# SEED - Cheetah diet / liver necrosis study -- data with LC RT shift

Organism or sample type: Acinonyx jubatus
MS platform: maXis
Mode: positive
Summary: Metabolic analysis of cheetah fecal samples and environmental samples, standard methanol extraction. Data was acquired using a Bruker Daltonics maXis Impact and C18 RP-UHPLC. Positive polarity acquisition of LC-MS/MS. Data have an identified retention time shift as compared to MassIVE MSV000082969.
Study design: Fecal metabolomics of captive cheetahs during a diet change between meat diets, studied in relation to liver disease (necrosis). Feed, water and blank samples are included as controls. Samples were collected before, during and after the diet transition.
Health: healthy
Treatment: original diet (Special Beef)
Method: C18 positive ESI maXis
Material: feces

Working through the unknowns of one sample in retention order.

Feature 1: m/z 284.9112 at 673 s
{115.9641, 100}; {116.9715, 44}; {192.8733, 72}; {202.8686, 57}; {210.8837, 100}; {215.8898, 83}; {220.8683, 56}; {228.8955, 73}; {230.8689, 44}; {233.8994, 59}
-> Likely inorganic or metal-containing ion. Confidence 0.80.

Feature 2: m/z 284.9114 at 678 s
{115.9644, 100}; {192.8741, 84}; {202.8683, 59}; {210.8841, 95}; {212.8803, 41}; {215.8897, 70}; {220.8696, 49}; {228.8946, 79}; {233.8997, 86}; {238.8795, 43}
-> Likely inorganic or metal-containing ion. Confidence 0.80.

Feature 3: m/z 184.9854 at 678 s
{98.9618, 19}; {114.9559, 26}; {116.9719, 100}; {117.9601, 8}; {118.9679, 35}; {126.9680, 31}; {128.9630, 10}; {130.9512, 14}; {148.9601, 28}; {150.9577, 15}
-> Likely inorganic or metal-containing ion. Confidence 0.80.

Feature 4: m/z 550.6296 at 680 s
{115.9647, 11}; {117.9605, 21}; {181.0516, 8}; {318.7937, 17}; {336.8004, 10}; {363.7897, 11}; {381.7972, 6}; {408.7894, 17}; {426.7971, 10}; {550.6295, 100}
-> Likely inorganic or metal-containing ion. Confidence 0.80.

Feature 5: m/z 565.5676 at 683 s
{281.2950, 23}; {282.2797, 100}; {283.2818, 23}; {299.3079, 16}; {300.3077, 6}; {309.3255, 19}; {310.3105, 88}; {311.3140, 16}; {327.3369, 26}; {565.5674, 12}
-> [M+H]+ of C36H72N2O2; probably N-[2-(hexadecanoylamino)ethyl]octadecanamide, CCCCCCCCCCCCCCCCCC(=O)NCCNC(=O)CCCCCCCCCCCCCCC or a near isomer. Likely class: Fatty Acyls. Confidence 0.73.
Peaks:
- 565.5674 precursor
- 327.3369 C20H43N2O+
- 310.3105 C20H40NO+
- 309.3255 C20H41N2+
- 282.2797 C18H36NO+
- 281.2950 C18H37N2+
Possible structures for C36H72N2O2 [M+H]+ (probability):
- N-[2-(hexadecanoylamino)ethyl]octadecanamide, CCCCCCCCCCCCCCCCCC(=O)NCCNC(=O)CCCCCCCCCCCCCCC (0.73)
- something else (0.27)

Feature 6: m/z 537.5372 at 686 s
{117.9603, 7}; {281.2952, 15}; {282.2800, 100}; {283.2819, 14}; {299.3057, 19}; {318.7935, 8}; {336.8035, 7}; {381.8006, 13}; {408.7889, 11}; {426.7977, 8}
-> Ion C34H69N2O2+, likely [M+H]+ of C34H68N2O2; structure open. A better scan would help confirm this. Confidence 0.73.
Peaks:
- 299.3057 C18H39N2O+
- 282.2800 C18H36NO+
- 281.2952 C18H37N2+
Possible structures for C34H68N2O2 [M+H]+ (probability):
- N-[2-(hexadecanoylamino)ethyl]hexadecanamide, CCCCCCCCCCCCCCCC(=O)NCCNC(=O)CCCCCCCCCCCCCCC (0.32)
- 2-hexyl-N-[2-(2-hexyldecanoylamino)ethyl]decanamide, CCCCCCCCC(CCCCCC)C(=O)NCCNC(=O)C(CCCCCC)CCCCCCCC (0.05)
- something else (0.63)

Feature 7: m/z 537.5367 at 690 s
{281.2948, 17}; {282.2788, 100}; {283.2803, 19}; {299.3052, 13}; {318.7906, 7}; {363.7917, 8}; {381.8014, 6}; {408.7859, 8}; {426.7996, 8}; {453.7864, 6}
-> Ion C34H69N2O2+, likely [M+H]+ of C34H68N2O2; structure open. A better scan would help confirm this. Confidence 0.72.
Peaks:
- 299.3052 C18H39N2O+
- 282.2788 C18H36NO+
- 281.2948 C18H37N2+
Possible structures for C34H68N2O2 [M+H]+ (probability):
- N-[2-(hexadecanoylamino)ethyl]hexadecanamide, CCCCCCCCCCCCCCCC(=O)NCCNC(=O)CCCCCCCCCCCCCCC (0.32)
- 2-hexyl-N-[2-(2-hexyldecanoylamino)ethyl]decanamide, CCCCCCCCC(CCCCCC)C(=O)NCCNC(=O)C(CCCCCC)CCCCCCCC (0.05)
- something else (0.63)

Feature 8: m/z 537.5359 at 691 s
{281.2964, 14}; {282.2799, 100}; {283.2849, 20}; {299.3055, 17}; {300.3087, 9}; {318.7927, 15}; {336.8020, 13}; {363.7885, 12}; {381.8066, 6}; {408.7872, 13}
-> Tentatively N-[2-(hexadecanoylamino)ethyl]hexadecanamide, CCCCCCCCCCCCCCCC(=O)NCCNC(=O)CCCCCCCCCCCCCCC or a related isomer (C34H68N2O2, [M+H]+). Likely class: Fatty Acyls. Confidence 0.64.
Peaks:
- 299.3055 C18H39N2O+
- 282.2799 C18H36NO+
- 281.2964 C18H37N2+
Possible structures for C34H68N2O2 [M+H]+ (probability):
- N-[2-(hexadecanoylamino)ethyl]hexadecanamide, CCCCCCCCCCCCCCCC(=O)NCCNC(=O)CCCCCCCCCCCCCCC (0.64)
- something else (0.36)

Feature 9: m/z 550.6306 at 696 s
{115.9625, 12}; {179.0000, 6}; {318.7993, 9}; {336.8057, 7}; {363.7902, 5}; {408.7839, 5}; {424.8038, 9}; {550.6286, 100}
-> Likely inorganic or metal-containing ion. Confidence 0.65.

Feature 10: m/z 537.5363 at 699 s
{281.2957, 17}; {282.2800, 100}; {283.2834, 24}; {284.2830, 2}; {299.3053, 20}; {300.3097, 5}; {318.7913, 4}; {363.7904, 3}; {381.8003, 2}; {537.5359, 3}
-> Tentatively N-[2-(hexadecanoylamino)ethyl]hexadecanamide, CCCCCCCCCCCCCCCC(=O)NCCNC(=O)CCCCCCCCCCCCCCC or a related isomer (C34H68N2O2, [M+H]+). Likely class: Fatty Acyls. Confidence 0.68.
Peaks:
- 537.5359 precursor
- 299.3053 C18H39N2O+
- 282.2800 C18H36NO+
- 281.2957 C18H37N2+
Possible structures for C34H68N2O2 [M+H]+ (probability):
- N-[2-(hexadecanoylamino)ethyl]hexadecanamide, CCCCCCCCCCCCCCCC(=O)NCCNC(=O)CCCCCCCCCCCCCCC (0.68)
- something else (0.32)

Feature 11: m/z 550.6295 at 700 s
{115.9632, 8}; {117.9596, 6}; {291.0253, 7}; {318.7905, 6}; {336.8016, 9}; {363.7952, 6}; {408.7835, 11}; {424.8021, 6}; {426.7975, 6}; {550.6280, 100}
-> Likely inorganic or metal-containing ion. Confidence 0.80.

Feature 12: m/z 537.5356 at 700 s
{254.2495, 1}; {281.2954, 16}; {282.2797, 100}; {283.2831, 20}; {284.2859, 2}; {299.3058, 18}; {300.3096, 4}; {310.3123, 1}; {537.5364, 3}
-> Tentatively N-[2-(hexadecanoylamino)ethyl]hexadecanamide, CCCCCCCCCCCCCCCC(=O)NCCNC(=O)CCCCCCCCCCCCCCC or a related isomer (C34H68N2O2, [M+H]+). Likely class: Fatty Acyls. Confidence 0.68.
Peaks:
- 537.5364 precursor
- 299.3058 C18H39N2O+
- 282.2797 C18H36NO+
- 281.2954 C18H37N2+
Possible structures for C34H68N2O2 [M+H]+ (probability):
- N-[2-(hexadecanoylamino)ethyl]hexadecanamide, CCCCCCCCCCCCCCCC(=O)NCCNC(=O)CCCCCCCCCCCCCCC (0.68)
- something else (0.32)

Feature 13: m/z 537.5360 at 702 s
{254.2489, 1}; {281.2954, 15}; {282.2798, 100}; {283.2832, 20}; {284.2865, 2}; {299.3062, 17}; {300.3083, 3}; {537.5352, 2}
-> Tentatively N-[2-(hexadecanoylamino)ethyl]hexadecanamide, CCCCCCCCCCCCCCCC(=O)NCCNC(=O)CCCCCCCCCCCCCCC or a related isomer (C34H68N2O2, [M+H]+). Likely class: Fatty Acyls. Confidence 0.68.
Peaks:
- 537.5352 precursor
- 299.3062 C18H39N2O+
- 282.2798 C18H36NO+
- 281.2954 C18H37N2+
Possible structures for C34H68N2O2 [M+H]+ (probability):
- N-[2-(hexadecanoylamino)ethyl]hexadecanamide, CCCCCCCCCCCCCCCC(=O)NCCNC(=O)CCCCCCCCCCCCCCC (0.68)
- something else (0.32)

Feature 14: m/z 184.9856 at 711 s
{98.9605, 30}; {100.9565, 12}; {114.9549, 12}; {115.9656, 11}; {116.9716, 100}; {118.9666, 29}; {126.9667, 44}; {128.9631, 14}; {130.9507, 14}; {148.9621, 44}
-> Likely inorganic or metal-containing ion. Confidence 0.80.

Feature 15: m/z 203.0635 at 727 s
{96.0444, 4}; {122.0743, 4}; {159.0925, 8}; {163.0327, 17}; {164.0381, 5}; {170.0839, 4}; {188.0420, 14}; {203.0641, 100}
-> Ion C11H11N2S+, likely [M+H]+ of C11H10N2S; structure open. Likely class: Benzimidazoles. A better scan would help confirm this. Confidence 0.77.
Peaks:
- 203.0641 precursor
- 170.0839 C11H10N2+•
- 163.0327 C8H7N2S+ loss of C3H4
- 159.0925 C10H11N2+ loss of CS
Possible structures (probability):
- 1,6-dimethyl-[1,3]thiazolo[3,2-a]benzimidazole, Cc1ccc2c(c1)nc1scc(C)n12 as [M+H]+ (0.25)
- 1,4-dimethyl-[1,3]thiazolo[3,2-a]benzimidazol-4-ium, Cc1csc2n1c1ccccc1[n+]2C as [M]+ (0.14)
- Cc1ccc2nc3scc(C)n3c2c1 as [M+H]+ (in silico) (0.09)
- something else (0.52)

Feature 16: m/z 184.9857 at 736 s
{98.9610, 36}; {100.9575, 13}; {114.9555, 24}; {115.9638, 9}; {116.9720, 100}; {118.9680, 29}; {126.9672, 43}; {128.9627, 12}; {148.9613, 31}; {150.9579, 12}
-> Likely inorganic or metal-containing ion. Confidence 0.80.

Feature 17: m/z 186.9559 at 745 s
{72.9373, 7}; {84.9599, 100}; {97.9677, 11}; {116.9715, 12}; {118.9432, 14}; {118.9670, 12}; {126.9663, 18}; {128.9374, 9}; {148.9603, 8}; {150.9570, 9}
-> Likely inorganic or metal-containing ion. Confidence 0.80.
